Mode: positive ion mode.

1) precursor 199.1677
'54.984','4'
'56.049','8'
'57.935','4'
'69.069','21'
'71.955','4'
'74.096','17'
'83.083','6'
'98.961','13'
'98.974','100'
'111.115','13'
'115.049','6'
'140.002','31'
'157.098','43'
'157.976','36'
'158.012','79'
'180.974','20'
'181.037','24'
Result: Small ions: 69.069 C5H9+. Elutes at 1.6 min.

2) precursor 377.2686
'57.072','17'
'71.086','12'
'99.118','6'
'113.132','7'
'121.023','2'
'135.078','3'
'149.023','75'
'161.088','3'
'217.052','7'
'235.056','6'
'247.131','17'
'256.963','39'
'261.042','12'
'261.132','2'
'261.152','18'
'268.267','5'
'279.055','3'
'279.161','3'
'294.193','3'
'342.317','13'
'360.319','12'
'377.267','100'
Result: Likely formula C23H36O4 ([M+H]+, ion C23H37O4+). Elutes at 3.5 min.

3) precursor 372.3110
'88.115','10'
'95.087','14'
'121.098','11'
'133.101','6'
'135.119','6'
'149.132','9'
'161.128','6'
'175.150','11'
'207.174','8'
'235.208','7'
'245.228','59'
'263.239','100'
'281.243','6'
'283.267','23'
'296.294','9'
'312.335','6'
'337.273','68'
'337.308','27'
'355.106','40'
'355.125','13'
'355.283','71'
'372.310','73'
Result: Ion formula probably C21H42NO4+. The call may need more than this one scan. Estimated probability 0.51. Elutes at 2.3 min.
Peak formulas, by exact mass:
  m/z 133.101 C10H13+
  m/z 149.132 C11H17+
  m/z 263.239 C18H31O+
  m/z 296.294 C19H38NO+
  m/z 337.273 C21H37O3+
  m/z 355.283 C21H39O4+
  m/z 372.310 precursor

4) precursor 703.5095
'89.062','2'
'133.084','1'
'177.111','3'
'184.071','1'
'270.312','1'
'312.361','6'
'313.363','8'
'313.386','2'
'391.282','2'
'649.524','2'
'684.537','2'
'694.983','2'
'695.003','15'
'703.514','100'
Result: Ion formula probably C40H72NaO8+. Another ion of the same compound would help confirm this. Elutes at 3.4 min.

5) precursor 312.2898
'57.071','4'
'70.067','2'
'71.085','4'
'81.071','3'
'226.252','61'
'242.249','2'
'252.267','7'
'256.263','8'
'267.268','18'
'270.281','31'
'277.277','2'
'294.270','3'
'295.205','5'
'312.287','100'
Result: Ion formula probably C19H38NO2+. Estimated probability 0.75. Elutes at 3.5 min.
Peak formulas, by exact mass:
  m/z 71.085 C5H11+
  m/z 226.252 C15H32N+
  m/z 252.267 C17H34N+
  m/z 256.263 C16H34NO+
  m/z 267.268 C18H35O+
  m/z 312.287 precursor

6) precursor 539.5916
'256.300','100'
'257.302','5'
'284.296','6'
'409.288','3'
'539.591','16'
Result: Candidate ion formulas, none certain: C35H75N2O+ (score 0.28, explains 51%). Elutes at 3.1 min.

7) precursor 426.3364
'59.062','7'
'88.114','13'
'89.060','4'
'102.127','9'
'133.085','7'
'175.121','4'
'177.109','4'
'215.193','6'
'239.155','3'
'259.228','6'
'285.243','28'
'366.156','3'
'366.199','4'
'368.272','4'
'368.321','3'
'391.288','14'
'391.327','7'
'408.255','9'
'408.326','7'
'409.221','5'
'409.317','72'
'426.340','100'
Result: Small ions: 102.127 C6H16N+, 89.060 C4H9O2+. Elutes at 0.9 min.

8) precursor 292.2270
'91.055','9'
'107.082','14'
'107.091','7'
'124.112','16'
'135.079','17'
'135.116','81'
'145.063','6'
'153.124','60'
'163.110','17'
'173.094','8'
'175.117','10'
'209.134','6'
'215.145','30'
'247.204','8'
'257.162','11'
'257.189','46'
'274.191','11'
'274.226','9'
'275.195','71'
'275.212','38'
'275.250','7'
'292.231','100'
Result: Neutral losses: H2O + NH3 to 257.189, CH3NO to 247.204. Small ions: 124.112 C8H14N+, 91.055 C7H7+. Elutes at 1.4 min.

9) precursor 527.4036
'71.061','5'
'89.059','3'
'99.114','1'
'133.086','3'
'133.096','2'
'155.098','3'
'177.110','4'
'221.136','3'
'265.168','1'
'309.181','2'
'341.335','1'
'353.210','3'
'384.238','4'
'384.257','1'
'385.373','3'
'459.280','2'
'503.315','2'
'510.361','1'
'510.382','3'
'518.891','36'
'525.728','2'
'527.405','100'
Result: Small ions: 133.086 C6H13O3+, 89.059 C4H9O2+, 71.061 C3H7N2+. Elutes at 3.8 min.

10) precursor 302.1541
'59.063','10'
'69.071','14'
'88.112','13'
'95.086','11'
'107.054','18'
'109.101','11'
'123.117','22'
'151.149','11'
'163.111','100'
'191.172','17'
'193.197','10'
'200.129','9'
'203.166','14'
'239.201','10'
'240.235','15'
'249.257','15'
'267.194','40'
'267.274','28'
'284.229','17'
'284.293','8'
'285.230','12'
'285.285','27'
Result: Small ions: 151.149 C11H19+, 123.117 C9H15+, 109.101 C8H13+, 95.086 C7H11+, 88.112 C5H14N+, 69.071 C5H9+. Elutes at 1.4 min.

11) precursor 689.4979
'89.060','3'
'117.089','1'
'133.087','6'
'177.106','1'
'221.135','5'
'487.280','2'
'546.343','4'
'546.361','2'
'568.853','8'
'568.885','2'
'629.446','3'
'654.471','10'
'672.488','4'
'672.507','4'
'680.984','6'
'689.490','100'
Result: Small ions: 133.087 C6H13O3+, 89.060 C4H9O2+. Possible markers: 133.087 (polyethylene glycol unit), 89.060 (polyethylene glycol unit). Elutes at 2.4 min.

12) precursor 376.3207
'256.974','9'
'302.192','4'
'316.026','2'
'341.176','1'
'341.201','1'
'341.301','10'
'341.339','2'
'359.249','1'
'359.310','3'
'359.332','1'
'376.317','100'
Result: Composition C22H43NNaO2+; not identified further. Another ion of the same compound would help confirm this. Elutes at 2.6 min.

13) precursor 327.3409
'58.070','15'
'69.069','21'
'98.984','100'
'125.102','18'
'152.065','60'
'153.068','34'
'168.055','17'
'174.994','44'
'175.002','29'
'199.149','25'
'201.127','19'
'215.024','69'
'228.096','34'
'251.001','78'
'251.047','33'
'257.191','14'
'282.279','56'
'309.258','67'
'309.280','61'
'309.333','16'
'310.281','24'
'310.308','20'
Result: Small ions: 69.069 C5H9+. Elutes at 2.2 min.

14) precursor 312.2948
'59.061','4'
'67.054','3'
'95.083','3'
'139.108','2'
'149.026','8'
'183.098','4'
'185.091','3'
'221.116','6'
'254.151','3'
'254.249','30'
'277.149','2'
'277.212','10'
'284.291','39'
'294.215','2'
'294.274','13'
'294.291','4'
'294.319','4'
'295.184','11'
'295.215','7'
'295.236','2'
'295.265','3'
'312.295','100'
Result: Small ions: 67.054 C5H7+, 59.061 C2H7N2+. Elutes at 1.5 min.

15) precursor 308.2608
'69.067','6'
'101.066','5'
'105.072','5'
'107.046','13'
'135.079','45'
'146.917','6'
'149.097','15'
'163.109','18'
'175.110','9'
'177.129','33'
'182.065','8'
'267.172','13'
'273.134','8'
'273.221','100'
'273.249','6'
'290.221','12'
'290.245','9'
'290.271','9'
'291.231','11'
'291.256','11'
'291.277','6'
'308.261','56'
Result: Ion formula probably C19H34NO2+. This scan alone may not settle the call. Elutes at 1.5 min.

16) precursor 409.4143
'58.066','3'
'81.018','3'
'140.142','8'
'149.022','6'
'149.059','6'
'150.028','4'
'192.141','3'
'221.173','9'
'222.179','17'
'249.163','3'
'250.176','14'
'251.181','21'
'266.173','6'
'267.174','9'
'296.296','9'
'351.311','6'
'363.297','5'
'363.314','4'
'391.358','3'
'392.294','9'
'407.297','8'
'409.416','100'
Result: Small ions: 140.142 C9H18N+, 58.066 C3H8N+. Elutes at 3.1 min.

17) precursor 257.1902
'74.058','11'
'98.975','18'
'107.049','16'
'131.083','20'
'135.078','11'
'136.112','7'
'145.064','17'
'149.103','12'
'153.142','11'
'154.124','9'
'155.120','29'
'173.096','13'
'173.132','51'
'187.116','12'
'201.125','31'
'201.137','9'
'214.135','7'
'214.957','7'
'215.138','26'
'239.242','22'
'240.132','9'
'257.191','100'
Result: Ion formula probably C18H25O+. Elutes at 1.4 min.

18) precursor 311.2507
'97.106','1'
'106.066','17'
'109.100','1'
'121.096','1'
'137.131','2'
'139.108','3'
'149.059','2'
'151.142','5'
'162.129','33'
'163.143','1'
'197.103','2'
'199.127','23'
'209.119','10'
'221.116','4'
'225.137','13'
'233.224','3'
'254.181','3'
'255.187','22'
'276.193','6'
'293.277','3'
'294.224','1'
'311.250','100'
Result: Neutral losses: C4H8 to 255.187. Small ions: 162.129 C11H16N+, 106.066 C7H8N+. Elutes at 1.9 min.

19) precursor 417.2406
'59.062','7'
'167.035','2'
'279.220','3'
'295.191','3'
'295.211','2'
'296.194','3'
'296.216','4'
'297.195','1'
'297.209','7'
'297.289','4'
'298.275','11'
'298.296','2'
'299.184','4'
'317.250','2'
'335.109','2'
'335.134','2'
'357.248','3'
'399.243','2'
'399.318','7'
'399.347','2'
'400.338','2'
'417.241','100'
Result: Ion formula probably C23H38KO4+. Another ion of the same compound would help confirm this. Elutes at 2.3 min.

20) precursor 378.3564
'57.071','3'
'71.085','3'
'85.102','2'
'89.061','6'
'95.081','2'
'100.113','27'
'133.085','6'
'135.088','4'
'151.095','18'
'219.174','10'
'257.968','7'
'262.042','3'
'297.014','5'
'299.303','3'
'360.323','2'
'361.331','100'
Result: Ion formula probably C21H48NO4+. Estimated probability 0.65. Elutes at 3.3 min.
Peak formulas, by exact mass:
  m/z 151.095 C6H15O4+
  m/z 361.331 C21H45O4+

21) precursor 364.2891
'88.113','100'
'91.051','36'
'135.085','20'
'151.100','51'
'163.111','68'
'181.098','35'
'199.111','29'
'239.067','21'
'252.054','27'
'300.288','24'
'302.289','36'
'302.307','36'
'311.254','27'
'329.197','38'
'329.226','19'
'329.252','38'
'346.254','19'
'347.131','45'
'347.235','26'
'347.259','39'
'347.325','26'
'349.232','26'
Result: Ion formula probably C19H42NO3S+. Elutes at 1.0 min.

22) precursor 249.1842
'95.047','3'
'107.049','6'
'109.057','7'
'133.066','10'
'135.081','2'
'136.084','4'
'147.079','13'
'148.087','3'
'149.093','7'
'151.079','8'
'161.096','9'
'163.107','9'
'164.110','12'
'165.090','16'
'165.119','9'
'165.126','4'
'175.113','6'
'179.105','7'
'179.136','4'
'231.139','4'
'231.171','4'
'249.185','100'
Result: Ion formula probably C16H25O2+. Elutes at 1.6 min.

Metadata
Organism: Mus musculus
Treatment: high-fat diet, diet reversed to control
Time: 24 weeks of age
Material: sciatic nerve
Strain: C57BL/6
Dataset: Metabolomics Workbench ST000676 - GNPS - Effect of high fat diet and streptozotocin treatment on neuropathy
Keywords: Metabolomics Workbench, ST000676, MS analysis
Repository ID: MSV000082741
